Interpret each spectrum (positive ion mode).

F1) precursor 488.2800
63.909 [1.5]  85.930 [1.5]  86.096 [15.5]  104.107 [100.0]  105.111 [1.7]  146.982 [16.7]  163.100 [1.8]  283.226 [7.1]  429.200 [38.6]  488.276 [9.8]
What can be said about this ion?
By mass alone: 104.107 C5H14NO+, 86.096 C5H12N+. Possible markers: 104.107 (choline), 86.096 (leucine or isoleucine immonium). No formula scored well. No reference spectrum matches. tR 6.1 min.

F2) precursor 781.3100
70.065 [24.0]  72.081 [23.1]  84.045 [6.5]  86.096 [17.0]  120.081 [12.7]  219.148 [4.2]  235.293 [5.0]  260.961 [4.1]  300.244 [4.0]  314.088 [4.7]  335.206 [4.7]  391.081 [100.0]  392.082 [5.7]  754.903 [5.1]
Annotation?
By mass alone: 120.081 C8H10N+, 86.096 C5H12N+, 84.045 C4H6NO+, 72.081 C4H10N+, 70.065 C4H8N+. Possible markers: 86.096 (leucine or isoleucine immonium), 70.065 (proline immonium). No formula scored well. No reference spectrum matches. tR 6.3 min.

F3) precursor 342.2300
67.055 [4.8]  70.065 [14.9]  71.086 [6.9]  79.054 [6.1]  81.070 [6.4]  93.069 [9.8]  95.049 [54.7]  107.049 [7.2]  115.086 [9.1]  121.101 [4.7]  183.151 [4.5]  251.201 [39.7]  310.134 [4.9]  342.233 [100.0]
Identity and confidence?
By mass alone: 121.101 C9H13+, 115.086 C5H11N2O+, 107.049 C7H7O+, 95.049 C6H7O+, 93.069 C7H9+, 81.070 C6H9+, 79.054 C6H7+, 71.086 C5H11+, 70.065 C4H8N+, 67.055 C5H7+. Possible markers: 70.065 (proline immonium). No formula scored well. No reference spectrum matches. tR 6.3 min.

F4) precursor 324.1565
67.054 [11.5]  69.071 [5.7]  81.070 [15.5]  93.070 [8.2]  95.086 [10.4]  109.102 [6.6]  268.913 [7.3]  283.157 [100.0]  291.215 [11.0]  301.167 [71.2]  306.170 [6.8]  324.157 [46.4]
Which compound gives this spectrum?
By mass alone: 95.086 C7H11+, 93.070 C7H9+, 81.070 C6H9+, 67.054 C5H7+. No formula scored well. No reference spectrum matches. tR 6.5 min.

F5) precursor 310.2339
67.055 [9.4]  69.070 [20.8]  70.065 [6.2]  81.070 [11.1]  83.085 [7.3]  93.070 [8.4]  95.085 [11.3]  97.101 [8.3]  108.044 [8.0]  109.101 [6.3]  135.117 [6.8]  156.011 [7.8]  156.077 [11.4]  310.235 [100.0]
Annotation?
[M+Na]+ of C16H33NO3; probably Lauryl diethanolamide, CCCCCCCCCCCC(=O)N(CCO)CCO or a near isomer. Likely class: Fatty Acyls. This ion alone may not settle the call. Confidence 0.86. tR 6.5 min.
Fragment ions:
  67.055 C5H7+
  69.070 C5H9+
  70.065 C4H8N+
  81.070 C6H9+
  83.085 C6H11+
  93.070 C7H9+
  95.085 C7H11+
  97.101 C7H13+
  109.101 C8H13+
  135.117 C10H15+
  310.235 C16H33NNaO3+ (precursor)

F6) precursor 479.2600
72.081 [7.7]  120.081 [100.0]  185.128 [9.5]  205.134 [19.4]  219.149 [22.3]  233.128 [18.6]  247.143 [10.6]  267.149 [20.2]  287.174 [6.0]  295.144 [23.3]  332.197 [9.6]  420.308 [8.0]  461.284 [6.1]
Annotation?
By mass alone: 120.081 C8H10N+, 72.081 C4H10N+. Possible markers: 120.081 (phenylalanine immonium). No formula scored well. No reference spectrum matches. tR 6.6 min.

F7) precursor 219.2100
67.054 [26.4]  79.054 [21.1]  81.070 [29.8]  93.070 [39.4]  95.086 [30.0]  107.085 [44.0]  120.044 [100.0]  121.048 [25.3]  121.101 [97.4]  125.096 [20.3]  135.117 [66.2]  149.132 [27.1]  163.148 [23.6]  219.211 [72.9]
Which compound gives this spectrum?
Ion formula C16H27+; adduct and structure open. Confidence 1.00. tR 6.6 min.
Fragment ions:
  67.054 C5H7+
  79.054 C6H7+
  81.070 C6H9+
  93.070 C7H9+
  95.086 C7H11+
  107.085 C8H11+
  121.101 C9H13+
  135.117 C10H15+
  149.132 C11H17+
  163.148 C12H19+
  219.211 C16H27+ (precursor)

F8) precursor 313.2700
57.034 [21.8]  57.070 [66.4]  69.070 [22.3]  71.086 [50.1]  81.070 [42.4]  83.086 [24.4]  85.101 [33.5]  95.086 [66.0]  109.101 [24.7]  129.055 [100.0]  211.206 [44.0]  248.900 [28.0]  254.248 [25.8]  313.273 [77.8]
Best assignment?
By mass alone: 109.101 C8H13+, 95.086 C7H11+, 85.101 C6H13+, 83.086 C6H11+, 81.070 C6H9+, 71.086 C5H11+, 69.070 C5H9+, 57.070 C4H9+, 57.034 C3H5O+. No formula scored well. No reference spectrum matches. tR 6.9 min.

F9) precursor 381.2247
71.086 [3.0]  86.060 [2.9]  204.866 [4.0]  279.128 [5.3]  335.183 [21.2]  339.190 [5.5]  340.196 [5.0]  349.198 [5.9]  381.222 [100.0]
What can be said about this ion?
Losses from the precursor: CH4O to 349.198, C2H6O to 335.183. By mass alone: 86.060 C4H8NO+, 71.086 C5H11+. No formula scored well. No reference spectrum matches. tR 7.0 min.

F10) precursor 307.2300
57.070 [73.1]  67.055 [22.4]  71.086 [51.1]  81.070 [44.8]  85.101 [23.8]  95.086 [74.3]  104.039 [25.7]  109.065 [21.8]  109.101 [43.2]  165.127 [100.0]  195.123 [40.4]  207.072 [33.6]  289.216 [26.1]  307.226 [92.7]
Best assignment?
Formula candidates: C16H35O3S+ (72% of fragment height). If right, neutral C16H34O3S, [M+H]+. Under C16H35O3S+: fragments: 165.127 C11H17O+, 109.101 C8H13+, 109.065 C7H9O+, 95.086 C7H11+, 85.101 C6H13+, 81.070 C6H9+, 71.086 C5H11+, 67.055 C5H7+, 57.070 C4H9+. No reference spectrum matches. tR 7.0 min.

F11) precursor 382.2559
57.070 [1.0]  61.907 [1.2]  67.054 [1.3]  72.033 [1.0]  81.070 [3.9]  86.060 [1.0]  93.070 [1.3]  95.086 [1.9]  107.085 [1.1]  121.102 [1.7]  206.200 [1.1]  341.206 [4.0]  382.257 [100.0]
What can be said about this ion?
By mass alone: 121.102 C9H13+, 107.085 C8H11+, 95.086 C7H11+, 93.070 C7H9+, 86.060 C4H8NO+, 81.070 C6H9+, 67.054 C5H7+, 57.070 C4H9+. No formula scored well. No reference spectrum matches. tR 7.1 min.

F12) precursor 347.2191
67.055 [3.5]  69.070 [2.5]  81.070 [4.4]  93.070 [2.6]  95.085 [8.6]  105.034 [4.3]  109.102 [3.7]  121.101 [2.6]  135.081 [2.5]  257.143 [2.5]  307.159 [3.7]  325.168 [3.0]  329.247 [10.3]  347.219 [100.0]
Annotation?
Ion formula probably C19H32NaO4+. This ion alone may not settle the call. Confidence 0.87. tR 7.1 min.
Fragment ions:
  67.055 C5H7+
  69.070 C5H9+
  81.070 C6H9+
  93.070 C7H9+
  95.085 C7H11+
  105.034 C7H5O+
  109.102 C8H13+
  121.101 C9H13+
  135.081 C9H11O+
  347.219 C19H32NaO4+ (precursor)

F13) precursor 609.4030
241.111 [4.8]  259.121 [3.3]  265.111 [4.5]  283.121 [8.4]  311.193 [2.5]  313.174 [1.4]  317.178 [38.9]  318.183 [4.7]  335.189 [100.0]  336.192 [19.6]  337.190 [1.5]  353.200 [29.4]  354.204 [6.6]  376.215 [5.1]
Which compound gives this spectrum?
Formula candidates: C33H58N2O6P+ (97% of fragment height). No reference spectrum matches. tR 7.1 min.

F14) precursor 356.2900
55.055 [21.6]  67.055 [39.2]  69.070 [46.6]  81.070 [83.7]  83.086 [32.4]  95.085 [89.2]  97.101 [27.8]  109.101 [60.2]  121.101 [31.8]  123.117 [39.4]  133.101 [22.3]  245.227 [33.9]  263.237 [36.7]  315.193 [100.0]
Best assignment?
By mass alone: 133.101 C10H13+, 123.117 C9H15+, 121.101 C9H13+, 109.101 C8H13+, 97.101 C7H13+, 95.085 C7H11+, 83.086 C6H11+, 81.070 C6H9+, 69.070 C5H9+, 67.055 C5H7+, 55.055 C4H7+. No formula scored well. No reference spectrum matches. tR 7.1 min.

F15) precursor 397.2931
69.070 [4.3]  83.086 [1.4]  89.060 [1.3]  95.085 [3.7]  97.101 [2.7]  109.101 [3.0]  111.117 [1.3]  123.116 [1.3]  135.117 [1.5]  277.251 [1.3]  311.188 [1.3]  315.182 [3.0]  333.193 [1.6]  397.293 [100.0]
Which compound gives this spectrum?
By mass alone: 135.117 C10H15+, 123.116 C9H15+, 111.117 C8H15+, 109.101 C8H13+, 97.101 C7H13+, 95.085 C7H11+, 89.060 C4H9O2+, 83.086 C6H11+, 69.070 C5H9+. Possible markers: 89.060 (polyethylene glycol unit). No formula scored well. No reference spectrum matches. tR 7.2 min.

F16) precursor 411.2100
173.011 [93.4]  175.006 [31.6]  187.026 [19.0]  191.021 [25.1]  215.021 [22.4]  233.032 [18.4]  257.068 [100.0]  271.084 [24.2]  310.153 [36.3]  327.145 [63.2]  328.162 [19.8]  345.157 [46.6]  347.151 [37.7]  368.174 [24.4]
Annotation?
No formula scored well. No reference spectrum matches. tR 7.2 min.

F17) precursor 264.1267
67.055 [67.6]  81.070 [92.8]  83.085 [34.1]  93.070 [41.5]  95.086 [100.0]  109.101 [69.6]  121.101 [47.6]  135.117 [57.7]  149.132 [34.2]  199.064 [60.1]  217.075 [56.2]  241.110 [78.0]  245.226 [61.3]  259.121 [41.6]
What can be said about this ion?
By mass alone: 149.132 C11H17+, 135.117 C10H15+, 121.101 C9H13+, 109.101 C8H13+, 95.086 C7H11+, 93.070 C7H9+, 83.085 C6H11+, 81.070 C6H9+, 67.055 C5H7+. No formula scored well. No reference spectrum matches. tR 7.2 min.

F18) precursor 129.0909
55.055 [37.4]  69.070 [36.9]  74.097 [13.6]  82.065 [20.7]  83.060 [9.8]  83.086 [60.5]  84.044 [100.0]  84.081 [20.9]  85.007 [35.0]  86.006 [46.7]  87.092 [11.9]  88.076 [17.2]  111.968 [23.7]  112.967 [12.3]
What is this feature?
Losses from the precursor: CH2O2 to 83.086, C2H4O2 to 69.070. By mass alone: 88.076 C4H10NO+, 87.092 C4H11N2+, 84.081 C5H10N+, 84.044 C4H6NO+, 83.086 C6H11+, 83.060 C4H7N2+, 82.065 C5H8N+, 69.070 C5H9+, 55.055 C4H7+. Possible markers: 84.081 (lysine or pipecolate immonium), 84.044 (glutamate or glutamine fragment). No formula scored well. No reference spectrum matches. tR 7.2 min.

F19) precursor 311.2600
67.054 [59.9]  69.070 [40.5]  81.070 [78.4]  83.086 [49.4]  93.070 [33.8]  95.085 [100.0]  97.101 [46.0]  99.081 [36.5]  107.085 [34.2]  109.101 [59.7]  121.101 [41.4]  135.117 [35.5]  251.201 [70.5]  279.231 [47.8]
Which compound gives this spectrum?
Likely the lipid FA 18:2;O methyl ester (C19H34O3, [M+H]+). Confidence 0.73. tR 7.4 min.
Fragment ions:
  67.054 C5H7+
  69.070 C5H9+
  81.070 C6H9+
  83.086 C6H11+
  93.070 C7H9+
  95.085 C7H11+
  97.101 C7H13+
  99.081 C6H11O+
  107.085 C8H11+
  109.101 C8H13+
  121.101 C9H13+
  135.117 C10H15+
  251.201 C16H27O2+
  279.231 C18H31O2+

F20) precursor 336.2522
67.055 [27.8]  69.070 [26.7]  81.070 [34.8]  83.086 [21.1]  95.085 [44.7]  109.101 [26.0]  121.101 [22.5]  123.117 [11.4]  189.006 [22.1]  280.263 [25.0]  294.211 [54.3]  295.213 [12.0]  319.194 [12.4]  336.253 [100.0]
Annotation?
Ion formula probably C20H34NO3+. Confidence 0.77. tR 7.4 min.
Fragment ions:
  67.055 C5H7+
  69.070 C5H9+
  81.070 C6H9+
  83.086 C6H11+
  95.085 C7H11+
  109.101 C8H13+
  121.101 C9H13+
  123.117 C9H15+
  280.263 C18H34NO+
  336.253 C20H34NO3+ (precursor)

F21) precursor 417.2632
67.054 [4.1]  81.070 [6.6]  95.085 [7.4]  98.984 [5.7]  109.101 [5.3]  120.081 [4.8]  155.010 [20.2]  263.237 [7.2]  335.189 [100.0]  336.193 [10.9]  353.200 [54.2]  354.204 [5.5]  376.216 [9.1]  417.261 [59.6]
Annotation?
By mass alone: 109.101 C8H13+, 95.085 C7H11+, 81.070 C6H9+. No formula scored well. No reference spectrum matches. tR 7.5 min.

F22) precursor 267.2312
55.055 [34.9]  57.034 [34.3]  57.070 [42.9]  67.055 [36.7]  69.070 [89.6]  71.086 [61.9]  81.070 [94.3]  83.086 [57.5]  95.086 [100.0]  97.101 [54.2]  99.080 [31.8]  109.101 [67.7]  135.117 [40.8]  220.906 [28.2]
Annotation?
By mass alone: 135.117 C10H15+, 109.101 C8H13+, 99.080 C6H11O+, 97.101 C7H13+, 95.086 C7H11+, 83.086 C6H11+, 81.070 C6H9+, 71.086 C5H11+, 69.070 C5H9+, 67.055 C5H7+, 57.070 C4H9+, 57.034 C3H5O+, 55.055 C4H7+. No formula scored well. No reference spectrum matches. tR 7.6 min.

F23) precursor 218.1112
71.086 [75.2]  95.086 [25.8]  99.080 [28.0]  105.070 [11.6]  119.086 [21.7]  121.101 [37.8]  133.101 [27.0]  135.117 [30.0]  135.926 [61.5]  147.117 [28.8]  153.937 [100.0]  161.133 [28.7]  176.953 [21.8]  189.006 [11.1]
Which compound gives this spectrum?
By mass alone: 147.117 C11H15+. No formula scored well. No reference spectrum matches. tR 7.6 min.

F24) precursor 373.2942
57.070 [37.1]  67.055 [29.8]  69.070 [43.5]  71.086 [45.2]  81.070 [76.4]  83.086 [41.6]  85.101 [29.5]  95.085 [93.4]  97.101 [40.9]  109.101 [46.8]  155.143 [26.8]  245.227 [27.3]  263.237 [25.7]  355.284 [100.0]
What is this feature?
Likely the lipid MG 18:1;O (C21H40O5, [M+H]+). Confidence 0.90. tR 7.6 min.
Fragment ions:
  57.070 C4H9+
  67.055 C5H7+
  69.070 C5H9+
  71.086 C5H11+
  81.070 C6H9+
  83.086 C6H11+
  85.101 C6H13+
  95.085 C7H11+
  97.101 C7H13+
  109.101 C8H13+
  155.143 C10H19O+
  245.227 C18H29+
  263.237 C18H31O+
  355.284 C21H39O4+

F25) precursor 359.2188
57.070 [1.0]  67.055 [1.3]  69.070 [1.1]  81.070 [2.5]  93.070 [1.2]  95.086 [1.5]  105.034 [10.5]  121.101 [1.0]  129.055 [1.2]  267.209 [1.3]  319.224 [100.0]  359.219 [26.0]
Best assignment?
Formula candidates: C20H32NaO4+ (100% of fragment height). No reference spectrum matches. tR 7.7 min.

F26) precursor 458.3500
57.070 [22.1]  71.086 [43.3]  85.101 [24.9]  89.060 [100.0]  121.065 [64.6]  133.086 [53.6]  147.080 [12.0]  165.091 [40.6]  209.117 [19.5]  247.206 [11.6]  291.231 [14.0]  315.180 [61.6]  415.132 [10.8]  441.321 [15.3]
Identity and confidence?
[M+NH4]+ of C25H44O6; a weak lead is CCCCCCCCCc1ccc(OCCOCCOCCOCCOCCO)cc1 or something close to it. Likely class: Benzene and substituted derivatives. Confidence 0.51. tR 7.8 min.
Fragment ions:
  57.070 C4H9+
  71.086 C5H11+
  85.101 C6H13+
  121.065 C8H9O+
  147.080 C10H11O+
  165.091 C10H13O2+
  209.117 C12H17O3+
  247.206 C17H27O+
  315.180 C16H27O6+
  441.321 C25H45O6+
Structure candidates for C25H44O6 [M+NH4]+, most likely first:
  0.28 CCCCCCC(C)(C)c1ccc(OCCOCCOCCOCCOCCO)cc1
  0.14 CCCCCCCCCc1ccc(OCCOCCOCCOCCOCCO)cc1
  0.58 other

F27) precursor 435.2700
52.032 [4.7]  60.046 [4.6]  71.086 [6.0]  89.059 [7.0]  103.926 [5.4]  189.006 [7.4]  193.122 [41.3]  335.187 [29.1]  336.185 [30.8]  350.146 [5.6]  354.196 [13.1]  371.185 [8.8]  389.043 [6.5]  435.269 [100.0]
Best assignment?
By mass alone: 89.059 C4H9O2+, 71.086 C5H11+. Possible markers: 89.059 (polyethylene glycol unit). No formula scored well. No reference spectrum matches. tR 7.8 min.

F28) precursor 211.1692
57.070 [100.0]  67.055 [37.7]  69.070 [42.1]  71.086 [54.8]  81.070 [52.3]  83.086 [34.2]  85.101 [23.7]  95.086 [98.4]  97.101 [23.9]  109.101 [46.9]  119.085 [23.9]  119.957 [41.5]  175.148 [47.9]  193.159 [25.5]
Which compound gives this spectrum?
Losses from the precursor: H2O to 193.159, 2 H2O to 175.148. By mass alone: 109.101 C8H13+, 97.101 C7H13+, 95.086 C7H11+, 85.101 C6H13+, 83.086 C6H11+, 81.070 C6H9+, 71.086 C5H11+, 69.070 C5H9+, 67.055 C5H7+, 57.070 C4H9+. No formula scored well. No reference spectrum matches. tR 7.9 min.

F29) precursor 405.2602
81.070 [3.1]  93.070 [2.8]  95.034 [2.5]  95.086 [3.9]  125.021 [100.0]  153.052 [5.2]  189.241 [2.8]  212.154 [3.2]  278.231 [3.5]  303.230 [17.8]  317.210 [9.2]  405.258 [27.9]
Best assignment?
Ion formula probably C22H38NaO5+. Confidence 0.63. tR 8.0 min.
Fragment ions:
  125.021 C4H6NaO3+
  153.052 C6H10NaO3+
  303.230 C18H32NaO2+
  405.258 C22H38NaO5+ (precursor)

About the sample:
Species: Escherichia coli
Acquired on: Q Exactive
Preparation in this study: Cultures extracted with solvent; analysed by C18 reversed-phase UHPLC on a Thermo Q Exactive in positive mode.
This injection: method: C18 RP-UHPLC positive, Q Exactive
Dataset: cheese cultures - Jan 2018
MassIVE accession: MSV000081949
